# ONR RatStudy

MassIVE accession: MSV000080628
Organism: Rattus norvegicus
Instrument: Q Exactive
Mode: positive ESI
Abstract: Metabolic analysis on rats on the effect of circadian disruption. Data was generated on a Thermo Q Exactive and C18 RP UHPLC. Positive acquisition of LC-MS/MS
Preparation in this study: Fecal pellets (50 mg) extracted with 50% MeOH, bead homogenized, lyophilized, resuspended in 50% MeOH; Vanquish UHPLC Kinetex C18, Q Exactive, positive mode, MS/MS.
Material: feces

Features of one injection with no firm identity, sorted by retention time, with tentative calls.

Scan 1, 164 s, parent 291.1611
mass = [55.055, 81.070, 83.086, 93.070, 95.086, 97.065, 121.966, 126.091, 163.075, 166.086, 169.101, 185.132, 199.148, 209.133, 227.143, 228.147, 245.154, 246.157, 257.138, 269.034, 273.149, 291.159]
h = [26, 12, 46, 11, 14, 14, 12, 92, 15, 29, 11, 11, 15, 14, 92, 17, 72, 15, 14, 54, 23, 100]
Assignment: Ion formula probably C17H23O4+.
Assigned peaks: 55.055 = C4H7+; 81.070 = C6H9+; 83.086 = C6H11+; 93.070 = C7H9+; 95.086 = C7H11+; 97.065 = C6H9O+; 163.075 = C10H11O2+; 169.101 = C13H13+; 185.132 = C14H17+; 199.148 = C15H19+; 209.133 = C16H17+; 227.143 = C16H19O+; 245.154 = C16H21O2+; 273.149 = C17H21O3+; 291.159 = precursor

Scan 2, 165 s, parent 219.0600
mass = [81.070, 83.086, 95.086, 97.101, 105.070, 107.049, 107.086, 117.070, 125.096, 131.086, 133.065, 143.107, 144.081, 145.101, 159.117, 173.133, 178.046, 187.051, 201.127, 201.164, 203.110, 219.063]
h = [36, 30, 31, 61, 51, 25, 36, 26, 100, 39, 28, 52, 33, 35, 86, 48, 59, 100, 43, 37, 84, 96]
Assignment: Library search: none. Formula: undetermined. Small ions: 144.081 C10H10N+, 131.086 C10H11+, 117.070 C9H9+, 105.070 C8H9+.

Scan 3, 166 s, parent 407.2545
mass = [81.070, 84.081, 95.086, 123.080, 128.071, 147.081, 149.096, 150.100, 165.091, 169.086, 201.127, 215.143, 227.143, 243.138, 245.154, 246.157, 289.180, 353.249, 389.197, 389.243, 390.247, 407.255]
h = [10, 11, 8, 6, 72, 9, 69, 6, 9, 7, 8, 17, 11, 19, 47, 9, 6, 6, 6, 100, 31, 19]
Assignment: Likely formula C22H34N2O5 ([M+H]+, ion C22H35N2O5+).
Ranked candidates for C22H34N2O5 [M+H]+: Cc1c(C)c2c(c(C)c1O)CCC(C)(CCC(=O)NC(CCCCN)C(=O)O)O2 (in silico), p=0.08; Cc1c(C)c2c(c(C)c1O)CCC(C)(CCC(=O)NCCCCC(N)C(=O)O)O2 (in silico), p=0.07; not listed, p=0.85
Assigned peaks: 81.070 = C6H9+; 84.081 = C5H10N+; 95.086 = C7H11+; 123.080 = C8H11O+; 128.071 = C6H10NO2+; 147.081 = C10H11O+; 149.096 = C10H13O+; 165.091 = C10H13O2+; 169.086 = C9H13O3+; 201.127 = C14H17O+; 215.143 = C15H19O+; 227.143 = C16H19O+; 243.138 = C16H19O2+; 245.154 = C16H21O2+; 289.180 = C18H25O3+; 389.243 = C22H33N2O4+; 407.255 = precursor

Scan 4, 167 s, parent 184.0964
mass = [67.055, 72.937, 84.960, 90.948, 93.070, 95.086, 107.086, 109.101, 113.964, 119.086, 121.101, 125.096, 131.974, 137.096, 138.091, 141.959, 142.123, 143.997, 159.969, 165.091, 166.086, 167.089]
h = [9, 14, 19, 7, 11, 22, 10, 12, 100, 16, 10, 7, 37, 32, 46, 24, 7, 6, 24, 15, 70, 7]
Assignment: Likely formula C9H13NO3 ([M+H]+, ion C9H14NO3+). Some main peaks are unassigned, so the spectrum may be mixed.

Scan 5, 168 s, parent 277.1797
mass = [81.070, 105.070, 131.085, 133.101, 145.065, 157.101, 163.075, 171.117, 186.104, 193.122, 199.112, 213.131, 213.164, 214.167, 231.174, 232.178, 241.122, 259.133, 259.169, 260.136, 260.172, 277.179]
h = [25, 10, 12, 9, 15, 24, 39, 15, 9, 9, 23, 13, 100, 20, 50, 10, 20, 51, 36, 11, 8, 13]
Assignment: Likely formula C17H24O3 ([M+H]+, ion C17H25O3+).
Ranked candidates for C17H24O3 [M+H]+: C=C1CCCC2(C)CC3OC(=O)C4(CC4C)C3CC12O, p=0.06; 13-Keto-8(14)-Podocarpen-18-oic acid, CC1(C(=O)O)CCCC2(C)C3CCC(=O)C=C3CCC12, p=0.05; C=C1C(O)CCC2(C)CC3OC(=O)C4(CC4C)C3CC12, p=0.04; CC12CCCC3(C)C(CC1)CC1=C(C(=O)O)C(O)CC123, p=0.04; not listed, p=0.81
Assigned peaks: 81.070 = C6H9+; 105.070 = C8H9+; 131.085 = C10H11+; 133.101 = C10H13+; 145.065 = C10H9O+; 157.101 = C12H13+; 163.075 = C10H11O2+; 171.117 = C13H15+; 193.122 = C12H17O2+; 199.112 = C14H15O+; 213.164 = C16H21+; 231.174 = C16H23O+; 259.169 = C17H23O2+; 277.179 = precursor

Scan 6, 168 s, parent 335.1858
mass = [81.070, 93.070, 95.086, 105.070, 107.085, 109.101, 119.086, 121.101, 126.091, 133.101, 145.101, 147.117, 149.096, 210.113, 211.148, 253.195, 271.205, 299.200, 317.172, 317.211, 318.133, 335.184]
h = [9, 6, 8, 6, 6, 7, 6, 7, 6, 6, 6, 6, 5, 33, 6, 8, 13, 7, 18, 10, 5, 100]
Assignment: Ion formula probably C19H27O5+.
Assigned peaks: 81.070 = C6H9+; 93.070 = C7H9+; 95.086 = C7H11+; 105.070 = C8H9+; 107.085 = C8H11+; 109.101 = C8H13+; 119.086 = C9H11+; 133.101 = C10H13+; 145.101 = C11H13+; 147.117 = C11H15+; 149.096 = C10H13O+; 211.148 = C16H19+; 335.184 = precursor

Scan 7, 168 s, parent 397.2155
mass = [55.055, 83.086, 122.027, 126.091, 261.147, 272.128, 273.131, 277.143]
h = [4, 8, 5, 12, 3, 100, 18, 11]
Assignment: Ion formula probably C23H29N2O4+.
Assigned peaks: 55.055 = C4H7+; 83.086 = C6H11+; 126.091 = C7H12NO+; 272.128 = C16H18NO3+; 277.143 = C16H21O4+

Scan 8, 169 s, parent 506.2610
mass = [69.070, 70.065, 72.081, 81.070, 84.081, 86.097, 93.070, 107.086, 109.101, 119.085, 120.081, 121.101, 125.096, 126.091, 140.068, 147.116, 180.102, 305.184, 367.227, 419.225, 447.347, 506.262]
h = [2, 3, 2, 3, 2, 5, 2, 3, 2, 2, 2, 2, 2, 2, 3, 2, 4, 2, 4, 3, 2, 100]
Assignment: Ion formula probably C27H37N3NaO5+. Another ion of the same compound would help confirm this.
Assigned peaks: 69.070 = C5H9+; 70.065 = C4H8N+; 72.081 = C4H10N+; 81.070 = C6H9+; 84.081 = C5H10N+; 86.097 = C5H12N+; 93.070 = C7H9+; 107.086 = C8H11+; 109.101 = C8H13+; 119.085 = C9H11+; 120.081 = C8H10N+; 125.096 = C8H13O+; 126.091 = C7H12NO+; 140.068 = C5H11NNaO2+; 147.116 = C11H15+; 180.102 = C10H14NO2+; 367.227 = C24H31O3+; 506.262 = precursor
